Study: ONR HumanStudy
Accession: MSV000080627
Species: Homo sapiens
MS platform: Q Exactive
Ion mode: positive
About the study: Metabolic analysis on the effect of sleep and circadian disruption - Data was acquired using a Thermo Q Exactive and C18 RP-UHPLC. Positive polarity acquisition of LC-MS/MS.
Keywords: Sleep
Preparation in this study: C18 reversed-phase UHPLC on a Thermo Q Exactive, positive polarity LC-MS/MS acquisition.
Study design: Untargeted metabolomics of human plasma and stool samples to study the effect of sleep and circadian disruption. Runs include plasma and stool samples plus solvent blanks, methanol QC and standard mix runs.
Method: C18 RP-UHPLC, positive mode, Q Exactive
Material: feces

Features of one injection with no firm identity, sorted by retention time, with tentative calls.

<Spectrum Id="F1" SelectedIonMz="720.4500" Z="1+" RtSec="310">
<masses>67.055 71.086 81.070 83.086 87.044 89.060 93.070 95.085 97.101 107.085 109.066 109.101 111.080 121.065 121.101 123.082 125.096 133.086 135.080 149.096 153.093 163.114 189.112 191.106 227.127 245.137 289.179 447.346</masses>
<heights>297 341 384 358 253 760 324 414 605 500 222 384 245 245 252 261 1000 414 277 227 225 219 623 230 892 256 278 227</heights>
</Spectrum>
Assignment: Small ions: 109.066 C7H9O+, 107.085 C8H11+, 97.101 C7H13+, 93.070 C7H9+, 89.060 C4H9O2+, 87.044 C4H7O2+, 83.086 C6H11+, 81.070 C6H9+, 71.086 C5H11+, 67.055 C5H7+. Often a marker: 89.060 (polyethylene glycol unit); isomers are possible. Candidate ion formulas, none certain: C36H66NO13+ 0.12.

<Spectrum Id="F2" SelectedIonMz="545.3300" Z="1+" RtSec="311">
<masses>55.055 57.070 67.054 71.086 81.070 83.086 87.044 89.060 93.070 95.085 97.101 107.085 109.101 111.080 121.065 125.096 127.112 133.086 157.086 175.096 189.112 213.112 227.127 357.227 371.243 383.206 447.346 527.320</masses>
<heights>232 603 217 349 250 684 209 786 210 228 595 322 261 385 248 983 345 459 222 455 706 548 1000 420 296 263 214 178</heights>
<ann>"C4H7+" "C4H9+" "C5H7+" "C5H11+" "C6H9+" "C6H11+" "C4H7O2+" "C4H9O2+" "C7H9+" "C7H11+" "C7H13+" "C8H11+" "C8H13+" "C7H11O+" "C8H9O+" "" "C8H15O+" "C6H13O3+" "C8H13O3+" "C8H15O4+" "C9H17O4+" "C11H17O4+" "C12H19O4+" "C19H33O6+" "C20H35O6+" "C20H31O7+" "" "C28H47O9+ (H2O lost)"</ann>
</Spectrum>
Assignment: Best ion formula, uncertain: C28H49O10+.

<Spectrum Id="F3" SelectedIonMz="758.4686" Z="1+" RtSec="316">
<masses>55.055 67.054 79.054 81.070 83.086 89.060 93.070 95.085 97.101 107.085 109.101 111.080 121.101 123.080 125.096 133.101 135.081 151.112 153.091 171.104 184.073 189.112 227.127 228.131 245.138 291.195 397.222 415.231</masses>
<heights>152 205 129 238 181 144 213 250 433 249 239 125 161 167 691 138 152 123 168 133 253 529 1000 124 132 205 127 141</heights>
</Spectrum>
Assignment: Small ions: 133.101 C10H13+, 109.101 C8H13+, 107.085 C8H11+, 97.101 C7H13+, 95.085 C7H11+, 93.070 C7H9+, 89.060 C4H9O2+, 83.086 C6H11+, 81.070 C6H9+, 79.054 C6H7+, 67.054 C5H7+, 55.055 C4H7+. Candidate ion formulas, none certain: C39H68NO13+ 0.14.

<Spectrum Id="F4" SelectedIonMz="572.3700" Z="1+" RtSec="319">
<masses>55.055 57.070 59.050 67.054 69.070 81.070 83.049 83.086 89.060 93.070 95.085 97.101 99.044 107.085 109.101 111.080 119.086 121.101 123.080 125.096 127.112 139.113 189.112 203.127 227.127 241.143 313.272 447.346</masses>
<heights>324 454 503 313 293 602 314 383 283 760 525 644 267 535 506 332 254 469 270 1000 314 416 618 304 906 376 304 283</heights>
<ann>"C4H7+" "C4H9+" "C3H7O+" "C5H7+" "C5H9+" "C6H9+" "C5H7O+" "C6H11+" "" "C7H9+" "C7H11+" "C7H13+" "C5H7O2+" "C8H11+" "C8H13+" "C7H11O+" "C9H11+" "" "" "" "C8H15O+" "" "C9H17O4+" "C10H19O4+" "C12H19O4+" "" "C19H37O3+" "C26H48NaO4+"</ann>
</Spectrum>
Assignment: Probably LPC 20:1, C28H56NO7P, as [M+Na]+. This ion alone may not settle the call.

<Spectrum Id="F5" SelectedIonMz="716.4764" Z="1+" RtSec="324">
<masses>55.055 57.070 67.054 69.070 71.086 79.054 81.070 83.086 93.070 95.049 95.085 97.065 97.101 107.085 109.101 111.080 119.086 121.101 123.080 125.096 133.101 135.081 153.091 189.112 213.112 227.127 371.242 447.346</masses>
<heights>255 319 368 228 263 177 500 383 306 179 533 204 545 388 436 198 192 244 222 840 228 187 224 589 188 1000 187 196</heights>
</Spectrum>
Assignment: Small ions: 133.101 C10H13+, 119.086 C9H11+, 109.101 C8H13+, 97.101 C7H13+, 93.070 C7H9+, 83.086 C6H11+, 81.070 C6H9+, 79.054 C6H7+, 71.086 C5H11+, 69.070 C5H9+, 67.054 C5H7+, 57.070 C4H9+, 55.055 C4H7+.

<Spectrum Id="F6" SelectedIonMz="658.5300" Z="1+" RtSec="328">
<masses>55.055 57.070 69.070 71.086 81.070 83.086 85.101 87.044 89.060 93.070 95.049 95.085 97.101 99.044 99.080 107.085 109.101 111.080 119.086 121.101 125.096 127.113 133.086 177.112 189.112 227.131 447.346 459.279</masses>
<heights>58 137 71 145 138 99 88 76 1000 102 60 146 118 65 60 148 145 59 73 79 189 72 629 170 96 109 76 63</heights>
<ann>"C4H7+" "C4H9+" "C5H9+" "C5H11+" "C6H9+" "C6H11+" "C6H13+" "C4H7O2+" "" "C7H9+" "C6H7O+" "C7H11+" "C7H13+" "C5H7O2+" "C6H11O+" "C8H11+" "C8H13+" "C7H11O+" "C9H11+" "" "" "" "" "" "C9H17O4+" "" "" ""</ann>
</Spectrum>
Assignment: Best ion formula, uncertain: C37H72NO8+. The call may need more than this one scan.
Possible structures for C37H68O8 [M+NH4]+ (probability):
  0.23 CCCCC(CC)C(=O)OCC(COC(=O)C(CC)CCCC)(COC(=O)C(CC)CCCC)COC(=O)C(CC)CCCC
  0.07 CCCC(CCC)C(=O)OCC(COC(=O)C(CCC)CCC)(COC(=O)C(CCC)CCC)COC(=O)C(CCC)CCC
  0.70 not listed

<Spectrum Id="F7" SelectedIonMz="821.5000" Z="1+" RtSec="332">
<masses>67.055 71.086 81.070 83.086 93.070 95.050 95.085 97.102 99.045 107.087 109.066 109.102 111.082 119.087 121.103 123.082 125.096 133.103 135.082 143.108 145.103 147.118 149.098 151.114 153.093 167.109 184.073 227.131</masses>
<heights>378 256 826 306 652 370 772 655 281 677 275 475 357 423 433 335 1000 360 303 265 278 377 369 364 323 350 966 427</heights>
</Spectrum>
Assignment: Small ions: 111.082 C7H11O+, 109.102 C8H13+, 109.066 C7H9O+, 107.087 C8H11+, 99.045 C5H7O2+, 97.102 C7H13+, 95.085 C7H11+, 93.070 C7H9+, 83.086 C6H11+, 81.070 C6H9+, 71.086 C5H11+, 67.055 C5H7+. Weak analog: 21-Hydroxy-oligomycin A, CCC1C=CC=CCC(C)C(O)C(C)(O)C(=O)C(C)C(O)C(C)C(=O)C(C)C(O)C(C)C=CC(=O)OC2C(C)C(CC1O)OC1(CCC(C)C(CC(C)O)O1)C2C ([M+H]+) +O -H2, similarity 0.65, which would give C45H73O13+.

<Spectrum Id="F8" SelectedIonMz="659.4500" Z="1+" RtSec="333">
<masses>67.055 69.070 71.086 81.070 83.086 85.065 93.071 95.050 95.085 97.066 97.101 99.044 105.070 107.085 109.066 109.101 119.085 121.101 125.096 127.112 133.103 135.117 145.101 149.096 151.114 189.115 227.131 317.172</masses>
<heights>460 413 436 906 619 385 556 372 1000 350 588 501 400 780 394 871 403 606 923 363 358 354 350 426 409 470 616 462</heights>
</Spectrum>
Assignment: Small ions: 145.101 C11H13+, 135.117 C10H15+, 119.085 C9H11+, 109.101 C8H13+, 109.066 C7H9O+, 107.085 C8H11+, 97.101 C7H13+, 97.066 C6H9O+, 93.071 C7H9+, 83.086 C6H11+, 81.070 C6H9+, 71.086 C5H11+, 69.070 C5H9+, 67.055 C5H7+.

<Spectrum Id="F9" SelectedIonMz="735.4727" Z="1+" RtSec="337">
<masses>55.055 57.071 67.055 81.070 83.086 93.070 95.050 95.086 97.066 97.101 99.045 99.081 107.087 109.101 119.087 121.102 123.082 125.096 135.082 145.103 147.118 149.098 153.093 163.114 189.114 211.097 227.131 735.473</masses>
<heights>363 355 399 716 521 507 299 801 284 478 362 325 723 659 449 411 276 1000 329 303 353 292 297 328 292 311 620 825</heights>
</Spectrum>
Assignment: Small ions: 109.101 C8H13+, 107.087 C8H11+, 97.101 C7H13+, 95.086 C7H11+, 83.086 C6H11+, 81.070 C6H9+, 67.055 C5H7+, 57.071 C4H9+, 55.055 C4H7+.

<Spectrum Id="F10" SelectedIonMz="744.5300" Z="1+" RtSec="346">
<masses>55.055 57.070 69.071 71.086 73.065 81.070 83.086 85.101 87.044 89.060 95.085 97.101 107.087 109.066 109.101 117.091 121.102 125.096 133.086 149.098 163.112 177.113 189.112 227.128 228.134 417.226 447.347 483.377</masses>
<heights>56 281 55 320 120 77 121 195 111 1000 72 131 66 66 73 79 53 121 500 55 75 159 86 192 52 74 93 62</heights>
<ann>"C4H7+" "C4H9+" "C5H9+" "C5H11+" "C4H9O+" "C6H9+" "C6H11+" "C6H13+" "C4H7O2+" "" "C7H11+" "C7H13+" "C8H11+" "C7H9O+" "C8H13+" "C6H13O2+" "" "" "" "" "C11H15O+" "" "C9H17O4+" "C12H19O4+" "" "" "C28H47O4+" ""</ann>
</Spectrum>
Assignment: Best ion formula, uncertain: C40H74NO11+.

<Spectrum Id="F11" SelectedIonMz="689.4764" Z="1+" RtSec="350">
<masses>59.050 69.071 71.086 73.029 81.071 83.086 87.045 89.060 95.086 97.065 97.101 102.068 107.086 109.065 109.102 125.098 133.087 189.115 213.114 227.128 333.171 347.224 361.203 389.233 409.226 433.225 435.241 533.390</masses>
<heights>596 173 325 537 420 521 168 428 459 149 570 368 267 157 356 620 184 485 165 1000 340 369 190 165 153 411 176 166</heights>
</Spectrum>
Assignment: Small ions: 109.102 C8H13+, 107.086 C8H11+, 97.101 C7H13+, 95.086 C7H11+, 89.060 C4H9O2+, 87.045 C4H7O2+, 83.086 C6H11+, 81.071 C6H9+, 73.029 C3H5O2+, 71.086 C5H11+, 69.071 C5H9+, 59.050 C3H7O+. Often a marker: 89.060 (polyethylene glycol unit); isomers are possible.

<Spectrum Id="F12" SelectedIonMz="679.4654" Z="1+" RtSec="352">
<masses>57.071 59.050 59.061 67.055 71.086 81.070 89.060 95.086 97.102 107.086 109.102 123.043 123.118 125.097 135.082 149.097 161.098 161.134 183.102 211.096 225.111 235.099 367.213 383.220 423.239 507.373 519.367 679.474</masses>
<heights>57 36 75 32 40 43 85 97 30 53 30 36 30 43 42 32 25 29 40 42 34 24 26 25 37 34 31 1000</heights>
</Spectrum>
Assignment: Small ions: 123.118 C9H15+, 109.102 C8H13+, 107.086 C8H11+, 97.102 C7H13+, 95.086 C7H11+, 89.060 C4H9O2+, 81.070 C6H9+, 71.086 C5H11+, 67.055 C5H7+, 59.061 C2H7N2+, 59.050 C3H7O+, 57.071 C4H9+. Often a marker: 89.060 (polyethylene glycol unit); isomers are possible.

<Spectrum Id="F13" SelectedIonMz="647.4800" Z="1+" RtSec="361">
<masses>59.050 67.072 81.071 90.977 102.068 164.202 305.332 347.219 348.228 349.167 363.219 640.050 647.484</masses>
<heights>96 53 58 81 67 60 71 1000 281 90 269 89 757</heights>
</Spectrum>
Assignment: Small ions: 81.071 C6H9+, 59.050 C3H7O+.

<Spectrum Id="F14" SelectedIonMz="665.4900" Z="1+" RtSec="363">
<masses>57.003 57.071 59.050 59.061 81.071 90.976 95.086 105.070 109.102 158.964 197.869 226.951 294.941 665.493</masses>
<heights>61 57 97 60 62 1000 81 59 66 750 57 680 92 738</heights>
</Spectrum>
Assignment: Small ions: 109.102 C8H13+, 105.070 C8H9+, 95.086 C7H11+, 81.071 C6H9+, 59.061 C2H7N2+, 59.050 C3H7O+, 57.071 C4H9+.

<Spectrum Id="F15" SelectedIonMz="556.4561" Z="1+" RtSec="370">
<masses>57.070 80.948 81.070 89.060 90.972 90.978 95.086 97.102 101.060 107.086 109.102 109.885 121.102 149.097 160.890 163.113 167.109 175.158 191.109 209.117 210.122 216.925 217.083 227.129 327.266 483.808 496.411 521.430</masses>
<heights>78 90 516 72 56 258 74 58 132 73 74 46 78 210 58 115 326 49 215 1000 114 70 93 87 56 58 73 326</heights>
<ann>"C4H9+" "" "C6H9+" "" "" "" "C7H11+" "C7H13+" "C5H9O2+" "C8H11+" "C8H13+" "" "" "" "" "" "" "" "" "C12H17O3+" "" "" "" "C12H19O4+" "" "" "" ""</ann>
</Spectrum>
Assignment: Likely formula C32H58O6 ([M+NH4]+, ion C32H62NO6+).
